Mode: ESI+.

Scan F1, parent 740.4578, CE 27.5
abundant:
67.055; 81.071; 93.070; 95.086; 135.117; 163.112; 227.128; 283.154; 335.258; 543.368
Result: Best ion formula, uncertain: C39H66NO12+. (p = 0.64).
Peaks:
543.368 C33H51O6+
335.258 C21H35O3+
283.154 C15H23O5+
227.128 C12H19O4+
163.112 C11H15O+
135.117 C10H15+
95.086 C7H11+
93.070 C7H9+
81.071 C6H9+
67.055 C5H7+

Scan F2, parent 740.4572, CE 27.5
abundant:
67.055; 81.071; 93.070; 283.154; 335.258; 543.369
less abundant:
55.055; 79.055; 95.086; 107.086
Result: Best ion formula, uncertain: C39H66NO12+. (p = 0.64).
Peaks:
543.369 C33H51O6+
335.258 C21H35O3+
283.154 C15H23O5+
107.086 C8H11+
95.086 C7H11+
93.070 C7H9+
81.071 C6H9+
79.055 C6H7+
67.055 C5H7+
55.055 C4H7+

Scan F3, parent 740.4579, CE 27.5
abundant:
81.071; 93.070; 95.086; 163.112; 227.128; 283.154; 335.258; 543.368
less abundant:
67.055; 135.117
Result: Best ion formula, uncertain: C39H66NO12+. (p = 0.64).
Peaks:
543.368 C33H51O6+
335.258 C21H35O3+
283.154 C15H23O5+
227.128 C12H19O4+
163.112 C11H15O+
135.117 C10H15+
95.086 C7H11+
93.070 C7H9+
81.071 C6H9+
67.055 C5H7+

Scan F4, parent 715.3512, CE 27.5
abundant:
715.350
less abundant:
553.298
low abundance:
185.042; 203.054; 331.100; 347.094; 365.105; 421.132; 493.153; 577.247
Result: Ion C33H56NaO15+, likely [M+Na]+ of C33H56O15; structure open. (p = 0.91).
Peaks:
715.350 precursor
577.247 C24H42NaO14+
493.153 C18H30NaO14+
421.132 C15H26NaO12+
365.105 C12H22NaO11+
331.100 C12H20NaO9+
203.054 C6H12NaO6+
185.042 C6H10NaO5+

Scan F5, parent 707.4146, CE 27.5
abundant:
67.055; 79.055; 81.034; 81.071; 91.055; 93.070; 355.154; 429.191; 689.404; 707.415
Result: Mass differences fit H2O to 689.404. Fragments with one fitting formula: 93.070 C7H9+, 91.055 C7H7+, 81.071 C6H9+, 81.034 C5H5O+, 79.055 C6H7+.

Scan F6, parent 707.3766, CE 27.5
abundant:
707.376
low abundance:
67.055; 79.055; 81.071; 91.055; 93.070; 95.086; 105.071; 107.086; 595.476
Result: Fragments with one fitting formula: 107.086 C8H11+, 105.071 C8H9+, 93.070 C7H9+.

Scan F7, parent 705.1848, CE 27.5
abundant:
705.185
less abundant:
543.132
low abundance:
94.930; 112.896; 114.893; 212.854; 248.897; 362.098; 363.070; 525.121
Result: Best ion formula, uncertain: C27H38NaO20+.

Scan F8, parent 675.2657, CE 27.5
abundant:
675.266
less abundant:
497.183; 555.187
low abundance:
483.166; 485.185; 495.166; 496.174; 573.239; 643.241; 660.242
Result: Mass differences fit CH4O to 643.241.

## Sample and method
Species named by the depositors: Taraxacum mongolicum
Acquired on: Q Exactive
Project: Reference metabolome of Taraxacum mongolicum, several tissues, redundant spectra removed
